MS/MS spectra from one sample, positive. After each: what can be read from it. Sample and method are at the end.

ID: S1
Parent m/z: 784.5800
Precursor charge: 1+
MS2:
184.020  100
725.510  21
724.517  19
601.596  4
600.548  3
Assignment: Tentative composition C44H83NO8P+. tR 2570 s.

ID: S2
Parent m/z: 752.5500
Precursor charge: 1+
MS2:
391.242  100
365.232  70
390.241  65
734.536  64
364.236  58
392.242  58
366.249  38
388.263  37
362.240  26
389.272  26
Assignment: Formula: undetermined. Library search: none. tR 2585 s.

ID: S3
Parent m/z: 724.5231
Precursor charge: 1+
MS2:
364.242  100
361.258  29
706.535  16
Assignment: Ion formula C41H75NO7P+; adduct and structure open. A better scan would help confirm this. tR 2591 s.

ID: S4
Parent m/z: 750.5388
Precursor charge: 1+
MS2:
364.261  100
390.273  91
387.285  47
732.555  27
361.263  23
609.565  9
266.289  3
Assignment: Ion formula C43H77NO7P+; adduct and structure open. Much of the strong signal is not assigned to this ion. tR 2595 s.

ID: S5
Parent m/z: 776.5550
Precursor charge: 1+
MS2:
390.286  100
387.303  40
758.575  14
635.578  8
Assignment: Ion formula C45H79NO7P+; adduct and structure open. Class: Glycerophospholipids. A better scan would help confirm this. Estimated probability 0.95. tR 2598 s.
Peaks: 387.303: C29H39+

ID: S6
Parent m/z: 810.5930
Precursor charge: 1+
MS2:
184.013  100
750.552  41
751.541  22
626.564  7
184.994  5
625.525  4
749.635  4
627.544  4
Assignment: Tentative composition C46H85NO8P+. A better scan would help confirm this. Estimated probability 0.85. tR 2601 s.
Peaks: 750.552: C44H79O7P+•

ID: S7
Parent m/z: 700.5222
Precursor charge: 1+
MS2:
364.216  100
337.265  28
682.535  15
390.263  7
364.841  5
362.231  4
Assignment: Tentative composition C39H75NO7P+. A better scan would help confirm this. Estimated probability 0.70. tR 2616 s.

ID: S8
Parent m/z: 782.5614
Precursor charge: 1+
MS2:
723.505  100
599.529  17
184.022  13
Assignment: Ion formula C42H82NNaO8P+; adduct and structure open. A better scan would help confirm this. Much of the strong signal is not assigned to this ion. tR 2629 s.

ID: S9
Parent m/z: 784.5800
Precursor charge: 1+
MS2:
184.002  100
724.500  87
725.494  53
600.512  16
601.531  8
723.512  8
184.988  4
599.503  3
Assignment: A weak lead: PC 36:3, C44H82NO8P, [M+H]+. A better scan would help confirm this. Estimated probability 0.67. tR 2635 s.
Peaks: 724.500: C41H73O8P+•; 600.512: C42H66NO+

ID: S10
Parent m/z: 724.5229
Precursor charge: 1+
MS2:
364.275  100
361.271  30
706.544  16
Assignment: Tentative composition C41H75NO7P+. Class: Glycerophospholipids. Estimated probability 0.84. tR 2654 s.
Peaks: 361.271: C23H37O3+

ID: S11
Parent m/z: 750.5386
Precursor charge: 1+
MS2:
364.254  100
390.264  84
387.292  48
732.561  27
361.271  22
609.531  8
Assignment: Tentative composition C43H77NO7P+. Class: Glycerophospholipids. Estimated probability 0.79. tR 2659 s.
Peaks: 390.264: C23H36NO4+; 387.292: C28H37N+•; 361.271: C23H37O3+

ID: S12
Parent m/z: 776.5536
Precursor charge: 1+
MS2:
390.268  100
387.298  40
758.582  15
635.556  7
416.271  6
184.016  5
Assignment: Tentative composition C45H79NO7P+. Class: Glycerophospholipids. A better scan would help confirm this. Estimated probability 0.89. tR 2660 s.
Peaks: 184.016: C7H7NO3P+

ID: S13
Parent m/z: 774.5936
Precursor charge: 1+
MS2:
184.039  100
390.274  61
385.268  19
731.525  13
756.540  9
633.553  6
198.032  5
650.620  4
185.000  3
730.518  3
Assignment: Tentative composition C43H85NO8P+. A better scan would help confirm this. Estimated probability 0.60. tR 2670 s.
Peaks: 633.553: C37H78O5P+; 390.274: C20H41NO4P+; 385.268: C18H42O6P+; 184.039: C11H6NO2+

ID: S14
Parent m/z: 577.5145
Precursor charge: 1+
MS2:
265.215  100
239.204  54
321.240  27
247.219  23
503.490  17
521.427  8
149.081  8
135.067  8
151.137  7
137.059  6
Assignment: Ion C37H69O4+, likely [M+H-H2O]+ of C37H70O5; structure open. Class: Glycerolipids. A better scan would help confirm this. Estimated probability 0.83. tR 2672 s.
Peaks: 321.240: C20H33O3+; 265.215: C17H29O2+; 149.081: C6H13O4+; 137.059: C8H9O2+

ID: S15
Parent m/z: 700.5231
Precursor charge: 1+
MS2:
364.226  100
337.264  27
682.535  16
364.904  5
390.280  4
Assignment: Tentative composition C39H75NO7P+. A better scan would help confirm this. Estimated probability 0.70. tR 2683 s.
Peaks: 364.226: C24H30NO2+

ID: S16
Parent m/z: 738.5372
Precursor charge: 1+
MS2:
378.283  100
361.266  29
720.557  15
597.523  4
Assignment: Tentative composition C42H77NO7P+. A better scan would help confirm this. tR 2685 s.

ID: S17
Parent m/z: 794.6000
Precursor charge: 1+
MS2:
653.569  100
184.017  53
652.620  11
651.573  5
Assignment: Tentative composition C46H85NO7P+. tR 2687 s.

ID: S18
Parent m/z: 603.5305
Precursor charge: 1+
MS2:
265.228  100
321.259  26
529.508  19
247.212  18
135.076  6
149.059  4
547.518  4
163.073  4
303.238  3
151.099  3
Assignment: Ion formula C39H71O4+; adduct and structure open. A better scan would help confirm this. tR 2695 s.

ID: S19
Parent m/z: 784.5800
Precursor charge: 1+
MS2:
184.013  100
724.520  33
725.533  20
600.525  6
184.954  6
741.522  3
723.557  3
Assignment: Tentative composition C44H83NO8P+. tR 2698 s.

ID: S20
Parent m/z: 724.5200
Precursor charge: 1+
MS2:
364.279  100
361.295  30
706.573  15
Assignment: Tentative composition C41H75NO7P+. A better scan would help confirm this. tR 2717 s.

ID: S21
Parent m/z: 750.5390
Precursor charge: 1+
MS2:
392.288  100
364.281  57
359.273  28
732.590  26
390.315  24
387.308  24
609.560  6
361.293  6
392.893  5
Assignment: Ion formula C43H77NO7P+; adduct and structure open. A better scan would help confirm this. tR 2721 s.

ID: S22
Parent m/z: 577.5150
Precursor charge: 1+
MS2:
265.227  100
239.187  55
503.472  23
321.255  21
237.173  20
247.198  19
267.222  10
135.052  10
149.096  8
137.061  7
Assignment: Tentative composition C37H69O4+. A better scan would help confirm this. tR 2732 s.

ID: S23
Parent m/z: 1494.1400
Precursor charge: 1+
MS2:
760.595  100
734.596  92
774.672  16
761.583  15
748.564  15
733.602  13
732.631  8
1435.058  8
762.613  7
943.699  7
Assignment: Tentative composition C80H164N2NaO16P2+. Another ion of the same compound would help confirm this. Much of the strong signal is not assigned to this ion. tR 2738 s.

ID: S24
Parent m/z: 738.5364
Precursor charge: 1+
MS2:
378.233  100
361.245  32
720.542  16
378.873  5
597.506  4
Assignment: Tentative composition C42H77NO7P+. A better scan would help confirm this. Estimated probability 0.86. tR 2752 s.

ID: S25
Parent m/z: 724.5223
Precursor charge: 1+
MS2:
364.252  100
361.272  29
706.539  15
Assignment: Ion formula C41H75NO7P+; adduct and structure open. A better scan would help confirm this. Estimated probability 0.93. tR 2778 s.
Peaks: 361.272: C23H37O3+

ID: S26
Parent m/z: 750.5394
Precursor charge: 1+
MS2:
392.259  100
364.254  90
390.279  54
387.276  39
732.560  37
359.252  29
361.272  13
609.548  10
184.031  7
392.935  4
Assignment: Tentative composition C43H77NO7P+. tR 2782 s.

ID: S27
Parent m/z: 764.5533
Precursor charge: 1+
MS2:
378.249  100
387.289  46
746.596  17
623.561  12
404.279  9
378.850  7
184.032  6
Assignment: Ion formula C44H79NO7P+; adduct and structure open. A better scan would help confirm this. tR 2800 s.

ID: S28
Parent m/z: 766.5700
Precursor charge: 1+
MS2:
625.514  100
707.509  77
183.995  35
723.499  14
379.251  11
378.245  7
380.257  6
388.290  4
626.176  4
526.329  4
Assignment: Tentative composition C44H81NO7P+. tR 2810 s.

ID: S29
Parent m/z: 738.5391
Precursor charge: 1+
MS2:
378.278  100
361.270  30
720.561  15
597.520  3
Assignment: Tentative composition C42H77NO7P+. Class: Glycerophospholipids. Estimated probability 0.70. tR 2814 s.
Peaks: 378.278: C26H36NO+

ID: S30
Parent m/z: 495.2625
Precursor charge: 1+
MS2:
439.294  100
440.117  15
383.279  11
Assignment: Ion formula C30H40O4P+; adduct and structure open. A better scan would help confirm this. Much of the strong signal is not assigned to this ion. tR 2839 s.

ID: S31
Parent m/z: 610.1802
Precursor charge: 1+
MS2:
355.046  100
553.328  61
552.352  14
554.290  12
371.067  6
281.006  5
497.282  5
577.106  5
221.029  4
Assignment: Reads as siloxane background ion. A better scan would help confirm this. Estimated probability 0.93. tR 2840 s.

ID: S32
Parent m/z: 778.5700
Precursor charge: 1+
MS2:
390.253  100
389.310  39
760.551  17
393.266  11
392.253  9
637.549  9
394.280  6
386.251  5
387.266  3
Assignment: Likely the lipid PE O-40:6 (C45H80NO7P, [M+H]+). Estimated probability 0.74. tR 2843 s.
Peaks: 392.253: C19H39NO5P+

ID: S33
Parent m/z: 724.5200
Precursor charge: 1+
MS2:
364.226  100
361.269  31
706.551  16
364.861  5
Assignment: Tentative composition C41H75NO7P+. A better scan would help confirm this. Estimated probability 0.63. tR 2843 s.
Peaks: 364.226: C24H30NO2+

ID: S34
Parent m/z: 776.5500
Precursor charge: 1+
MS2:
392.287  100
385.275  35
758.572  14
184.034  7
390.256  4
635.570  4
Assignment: Ion formula C45H79NO7P+; adduct and structure open. tR 2847 s.

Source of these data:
Organism or sample type: Homo sapiens
Mass spectrometer: LTQ Orbitrap Velos
Preparation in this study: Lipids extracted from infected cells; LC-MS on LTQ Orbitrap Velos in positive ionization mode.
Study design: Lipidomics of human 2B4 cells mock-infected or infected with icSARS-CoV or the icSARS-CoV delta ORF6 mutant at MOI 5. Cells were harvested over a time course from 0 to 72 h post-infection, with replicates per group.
This injection: strain: 2B4; treatment: icSARS-CoV delta ORF6 mutant infection; dose: MOI 5; method: lipidomics, positive ionization, LTQ Orbitrap Velos; material: cells; time: 0 h post-infection
Study: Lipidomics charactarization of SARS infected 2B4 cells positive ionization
